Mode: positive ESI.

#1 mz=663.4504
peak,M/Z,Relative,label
1,663.4407,43,
2,661.4524,55,
3,660.4512,39,
4,609.4010,51,C38H58O4P+ (C4H6 lost)
5,608.3945,123,
6,607.3859,168,C38H56O4P+ (C4H8 lost)
7,552.3297,241,
8,551.3248,382,C34H48O4P+
9,497.2686,134,
10,496.2677,401,
11,495.2635,1000,C30H40O4P+
12,441.1998,51,
13,440.2030,262,
14,439.2021,696,C26H32O4P+
15,385.1440,60,
16,384.1408,141,
17,383.1403,478,C22H24O4P+
18,328.0787,71,
19,327.0739,247,C18H16O4P+
20,307.1109,71,
21,265.9600,41,
22,251.0459,56,
Identity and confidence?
[M+H]+ of C42H63O4P, probably Tris(2,4-di-tert-butylphenyl)phosphate, CC(C)(C)c1ccc(OP(=O)(Oc2ccc(C(C)(C)C)cc2C(C)(C)C)Oc2ccc(C(C)(C)C)cc2C(C)(C)C)c(C(C)(C)C)c1. Likely class: Organic phosphoric acids and derivatives. RT = 482 s.
Possible structures for C42H63O4P [M+H]+ (probability): 0.81 Tris(2,4-di-tert-butylphenyl)phosphate, CC(C)(C)c1ccc(OP(=O)(Oc2ccc(C(C)(C)C)cc2C(C)(C)C)Oc2ccc(C(C)(C)C)cc2C(C)(C)C)c(C(C)(C)C)c1; 0.19 other

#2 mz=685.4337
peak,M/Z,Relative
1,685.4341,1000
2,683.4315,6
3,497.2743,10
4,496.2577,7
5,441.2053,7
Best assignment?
Best ion formula, uncertain: C42H63NaO4P+. This ion alone may not settle the call. RT = 482 s

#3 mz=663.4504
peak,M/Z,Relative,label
1,663.4421,39,
2,661.4511,41,
3,608.3881,78,
4,607.3854,143,C38H56O4P+ (C4H8 lost)
5,553.3276,66,
6,552.3295,213,
7,551.3261,537,C34H48O4P+
8,497.2656,82,
9,496.2657,336,
10,495.2637,1000,C30H40O4P+
11,441.2125,56,C26H34O4P+
12,440.2032,260,
13,439.2021,689,C26H32O4P+
14,385.1415,45,
15,384.1423,213,
16,383.1396,535,C22H24O4P+
17,328.0808,65,
18,327.0764,290,
19,307.1080,47,
20,251.0467,64,
21,147.1191,40,
Best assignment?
[M+H]+ of C42H63O4P, probably Tris(2,4-di-tert-butylphenyl)phosphate, CC(C)(C)c1ccc(OP(=O)(Oc2ccc(C(C)(C)C)cc2C(C)(C)C)Oc2ccc(C(C)(C)C)cc2C(C)(C)C)c(C(C)(C)C)c1. Likely class: Organic phosphoric acids and derivatives. RT = 483 s.
Possible structures for C42H63O4P [M+H]+ (probability): 0.82 Tris(2,4-di-tert-butylphenyl)phosphate, CC(C)(C)c1ccc(OP(=O)(Oc2ccc(C(C)(C)C)cc2C(C)(C)C)Oc2ccc(C(C)(C)C)cc2C(C)(C)C)c(C(C)(C)C)c1; 0.18 other

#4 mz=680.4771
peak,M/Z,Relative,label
1,665.4454,41,
2,664.4522,49,C41H63NO4P+ (CH4 lost)
3,663.4439,77,C42H64O4P+ (NH3 lost)
4,609.3965,57,
5,608.3936,260,
6,607.3879,393,C38H56O4P+ (C4H11N lost)
7,553.3292,52,
8,552.3293,330,
9,551.3280,522,C34H48O4P+
10,498.2700,37,
11,497.2684,97,
12,496.2664,277,
13,495.2636,1000,C30H40O4P+
14,441.2078,33,
15,440.2028,199,
16,439.2025,698,C26H32O4P+
17,384.1426,109,
18,383.2051,43,
19,383.1385,397,C22H24O4P+
20,327.0759,115,
21,251.0479,52,
22,147.1197,38,
Which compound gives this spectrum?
[M+NH4]+ of C42H63O4P, probably Tris(2,4-di-tert-butylphenyl)phosphate, CC(C)(C)c1ccc(OP(=O)(Oc2ccc(C(C)(C)C)cc2C(C)(C)C)Oc2ccc(C(C)(C)C)cc2C(C)(C)C)c(C(C)(C)C)c1. Likely class: Organic phosphoric acids and derivatives. RT = 484 s.
Possible structures for C42H63O4P [M+NH4]+ (probability): 0.83 Tris(2,4-di-tert-butylphenyl)phosphate, CC(C)(C)c1ccc(OP(=O)(Oc2ccc(C(C)(C)C)cc2C(C)(C)C)Oc2ccc(C(C)(C)C)cc2C(C)(C)C)c(C(C)(C)C)c1; 0.17 other

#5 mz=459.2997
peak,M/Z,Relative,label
1,348.1792,125,
2,347.1756,550,C20H28O3P+
3,292.1157,99,
4,291.1136,759,C16H20O3P+
5,236.0550,160,
6,235.0509,1000,
7,217.0381,33,
8,159.0202,81,C6H8O3P+
9,147.1171,93,C11H15+
10,141.0099,49,
11,95.0490,54,
Identity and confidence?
Likely formula C28H43O3P ([M+H]+, ion C28H44O3P+). Likely class: Benzene and substituted derivatives. This scan alone may not settle the call. RT = 485 s.
Possible structures for C28H43O3P [M+H]+ (probability): 0.44 bis(2,4-ditert-butylphenyl) hydrogen phosphite, CC(C)(C)c1ccc(OP(O)Oc2ccc(C(C)(C)C)cc2C(C)(C)C)c(C(C)(C)C)c1; 0.03 bis(3,5-ditert-butylphenyl) hydrogen phosphite, CC(C)(C)c1cc(OP(O)Oc2cc(C(C)(C)C)cc(C(C)(C)C)c2)cc(C(C)(C)C)c1; 0.03 bis(3,4-ditert-butylphenyl) hydrogen phosphite, CC(C)(C)c1ccc(OP(O)Oc2ccc(C(C)(C)C)c(C(C)(C)C)c2)cc1C(C)(C)C; 0.50 other

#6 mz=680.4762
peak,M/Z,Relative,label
1,677.4529,91,
2,665.4625,66,
3,664.4496,124,C41H63NO4P+ (CH4 lost)
4,663.4513,93,C42H64O4P+ (NH3 lost)
5,609.3897,94,
6,608.3923,205,
7,607.3908,408,C38H56O4P+ (C4H11N lost)
8,553.3414,145,C34H50O4P+
9,552.3317,282,
10,551.3253,705,C34H48O4P+
11,498.2793,62,C29H41NO4P+
12,497.2742,95,C30H42O4P+
13,496.2676,424,
14,495.6909,58,
15,495.2619,1000,C30H40O4P+
16,440.2045,258,
17,439.2031,650,C26H32O4P+
18,384.1441,223,
19,383.1398,481,C22H24O4P+
20,327.0716,167,
21,307.1108,63,
22,251.0520,67,
Identity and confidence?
[M+NH4]+ of C42H63O4P, probably Tris(2,4-di-tert-butylphenyl)phosphate, CC(C)(C)c1ccc(OP(=O)(Oc2ccc(C(C)(C)C)cc2C(C)(C)C)Oc2ccc(C(C)(C)C)cc2C(C)(C)C)c(C(C)(C)C)c1. RT = 486 s.
Possible structures for C42H63O4P [M+NH4]+ (probability): 0.82 Tris(2,4-di-tert-butylphenyl)phosphate, CC(C)(C)c1ccc(OP(=O)(Oc2ccc(C(C)(C)C)cc2C(C)(C)C)Oc2ccc(C(C)(C)C)cc2C(C)(C)C)c(C(C)(C)C)c1; 0.18 other

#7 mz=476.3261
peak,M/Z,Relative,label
1,474.3429,37,
2,404.2476,33,
3,404.2310,40,
4,403.2389,114,C24H36O3P+ (C4H11N lost)
5,349.1801,50,
6,348.1779,277,
7,347.1765,921,C20H28O3P+
8,292.1169,190,
9,291.1126,1000,C16H20O3P+
10,236.0556,130,
11,235.0508,776,
12,215.1748,35,
13,205.9135,35,
14,193.1427,33,
15,159.0195,62,C6H8O3P+
16,147.1161,59,C11H15+
17,105.0698,37,
18,95.0483,53,
Which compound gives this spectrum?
[M+NH4]+ of C28H43O3P; best candidate, uncertain: bis(2,4-ditert-butylphenyl) hydrogen phosphite, CC(C)(C)c1ccc(OP(O)Oc2ccc(C(C)(C)C)cc2C(C)(C)C)c(C(C)(C)C)c1. Likely class: Benzene and substituted derivatives. RT = 486 s.
Possible structures for C28H43O3P [M+NH4]+ (probability): 0.55 bis(2,4-ditert-butylphenyl) hydrogen phosphite, CC(C)(C)c1ccc(OP(O)Oc2ccc(C(C)(C)C)cc2C(C)(C)C)c(C(C)(C)C)c1; 0.45 other

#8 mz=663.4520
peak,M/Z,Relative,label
1,608.3907,67,
2,607.3893,107,C38H56O4P+ (C4H8 lost)
3,553.3295,34,
4,552.3292,159,
5,551.3260,408,C34H48O4P+
6,497.2703,60,
7,496.2679,286,
8,495.2637,914,C30H40O4P+
9,440.2042,208,
10,439.2018,1000,C26H32O4P+
11,384.1422,188,
12,383.1401,622,C22H24O4P+
13,328.0814,48,
14,327.0777,280,
15,307.1085,59,
16,251.0448,66,C12H12O4P+
17,147.1175,54,C11H15+
Which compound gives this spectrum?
[M+H]+ of C42H63O4P, probably Tris(2,4-di-tert-butylphenyl)phosphate, CC(C)(C)c1ccc(OP(=O)(Oc2ccc(C(C)(C)C)cc2C(C)(C)C)Oc2ccc(C(C)(C)C)cc2C(C)(C)C)c(C(C)(C)C)c1. Likely class: Organic phosphoric acids and derivatives. RT = 489 s.
Possible structures for C42H63O4P [M+H]+ (probability): 0.83 Tris(2,4-di-tert-butylphenyl)phosphate, CC(C)(C)c1ccc(OP(=O)(Oc2ccc(C(C)(C)C)cc2C(C)(C)C)Oc2ccc(C(C)(C)C)cc2C(C)(C)C)c(C(C)(C)C)c1; 0.17 other

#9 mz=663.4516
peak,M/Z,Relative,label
1,608.3914,74,
2,607.3896,137,C38H56O4P+ (C4H8 lost)
3,553.3339,39,
4,552.3303,186,
5,551.3273,497,C34H48O4P+
6,497.2713,51,
7,496.2677,392,
8,495.2650,1000,C30H40O4P+
9,441.2089,38,
10,440.2053,203,
11,439.2025,727,C26H32O4P+
12,384.1430,126,
13,383.1403,590,C22H24O4P+
14,363.1698,31,
15,328.0793,54,
16,327.0772,298,
17,307.1073,49,
18,251.0449,77,C12H12O4P+
19,147.1176,31,
Which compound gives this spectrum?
[M+H]+ of C42H63O4P, probably Tris(2,4-di-tert-butylphenyl)phosphate, CC(C)(C)c1ccc(OP(=O)(Oc2ccc(C(C)(C)C)cc2C(C)(C)C)Oc2ccc(C(C)(C)C)cc2C(C)(C)C)c(C(C)(C)C)c1. RT = 491 s.
Possible structures for C42H63O4P [M+H]+ (probability): 0.83 Tris(2,4-di-tert-butylphenyl)phosphate, CC(C)(C)c1ccc(OP(=O)(Oc2ccc(C(C)(C)C)cc2C(C)(C)C)Oc2ccc(C(C)(C)C)cc2C(C)(C)C)c(C(C)(C)C)c1; 0.17 other

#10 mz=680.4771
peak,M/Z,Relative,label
1,664.4520,42,
2,663.4502,105,C42H64O4P+ (NH3 lost)
3,609.3969,35,
4,608.3884,198,C37H55NO4P+ (C5H12 lost)
5,607.3898,455,C38H56O4P+ (C4H11N lost)
6,553.3428,47,C34H50O4P+
7,552.3318,214,
8,551.3278,484,C34H48O4P+
9,497.2710,86,
10,496.2668,297,
11,495.2651,1000,C30H40O4P+
12,441.2074,88,
13,440.2071,300,
14,439.2010,696,C26H32O4P+
15,385.1481,41,
16,384.1406,47,
17,383.1385,412,C22H24O4P+
18,328.0827,37,
19,327.0746,117,C18H16O4P+
20,307.1045,58,
21,251.0444,85,C12H12O4P+
What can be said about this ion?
[M+NH4]+ of C42H63O4P, probably Tris(2,4-di-tert-butylphenyl)phosphate, CC(C)(C)c1ccc(OP(=O)(Oc2ccc(C(C)(C)C)cc2C(C)(C)C)Oc2ccc(C(C)(C)C)cc2C(C)(C)C)c(C(C)(C)C)c1. Likely class: Organic phosphoric acids and derivatives. RT = 492 s.
Possible structures for C42H63O4P [M+NH4]+ (probability): 0.84 Tris(2,4-di-tert-butylphenyl)phosphate, CC(C)(C)c1ccc(OP(=O)(Oc2ccc(C(C)(C)C)cc2C(C)(C)C)Oc2ccc(C(C)(C)C)cc2C(C)(C)C)c(C(C)(C)C)c1; 0.16 other

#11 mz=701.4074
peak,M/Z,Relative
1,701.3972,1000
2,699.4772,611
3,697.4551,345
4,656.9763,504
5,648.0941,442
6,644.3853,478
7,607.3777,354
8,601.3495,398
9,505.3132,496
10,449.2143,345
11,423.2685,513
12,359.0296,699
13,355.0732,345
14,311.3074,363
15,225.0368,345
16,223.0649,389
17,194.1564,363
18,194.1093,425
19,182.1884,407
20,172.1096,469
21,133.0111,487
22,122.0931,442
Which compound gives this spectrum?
Best ion formula, uncertain: C42H63KO4P+. This ion alone may not settle the call. RT = 493 s

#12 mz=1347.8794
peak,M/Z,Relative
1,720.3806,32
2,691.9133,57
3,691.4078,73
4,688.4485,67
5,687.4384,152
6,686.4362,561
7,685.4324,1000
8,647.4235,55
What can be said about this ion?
Composition C84H126NaO8P2+; not identified further. This ion alone may not settle the call. Some main peaks are unassigned, so the spectrum may be mixed. RT = 493 s

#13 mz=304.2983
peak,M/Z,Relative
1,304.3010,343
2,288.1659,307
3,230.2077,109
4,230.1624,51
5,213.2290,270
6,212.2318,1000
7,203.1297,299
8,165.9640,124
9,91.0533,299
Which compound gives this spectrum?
Best ion formula, uncertain: C21H38N+. Some main peaks are unassigned, so the spectrum may be mixed. RT = 493 s

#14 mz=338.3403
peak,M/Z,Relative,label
1,321.3141,390,C22H41O+ (NH3 lost)
2,303.2991,329,
3,296.3266,345,
4,195.1697,248,
5,191.1752,305,
6,181.1571,313,C12H21O+
7,163.1445,301,
8,156.1340,435,
9,153.1295,293,
10,149.1303,602,C11H17+
11,139.1091,264,
12,135.1168,561,C10H15+
13,128.1363,276,
14,128.1057,345,C7H14NO+
15,125.0951,443,C8H13O+
16,121.0985,406,
17,114.0903,687,C6H12NO+
18,111.0807,638,C7H11O+
19,109.0996,1000,C8H13+
20,107.0850,996,C8H11+
21,100.0743,252,C5H10NO+
22,97.0635,573,C6H9O+
Which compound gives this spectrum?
A weak lead: FA 22:1 amide, C22H43NO, [M+H]+. RT = 494 s

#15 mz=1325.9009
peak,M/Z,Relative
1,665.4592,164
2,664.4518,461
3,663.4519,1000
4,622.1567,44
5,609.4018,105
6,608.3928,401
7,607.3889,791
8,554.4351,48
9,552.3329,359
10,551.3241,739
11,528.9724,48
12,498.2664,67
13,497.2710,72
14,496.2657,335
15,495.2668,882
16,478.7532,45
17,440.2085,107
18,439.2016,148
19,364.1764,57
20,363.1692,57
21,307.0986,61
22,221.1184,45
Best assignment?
Best ion formula, uncertain: C84H127O8P2+. This ion alone may not settle the call. Some main peaks are unassigned, so the spectrum may be mixed. RT = 494 s

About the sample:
Instrument: maXis
Preparation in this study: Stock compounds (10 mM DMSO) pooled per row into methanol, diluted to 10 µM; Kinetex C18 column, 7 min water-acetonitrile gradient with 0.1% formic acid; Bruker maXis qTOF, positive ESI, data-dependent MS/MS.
Dose: 10 µM
Extract: methanol
Run type: standard
Project: NIH Pharmacologically Active Library
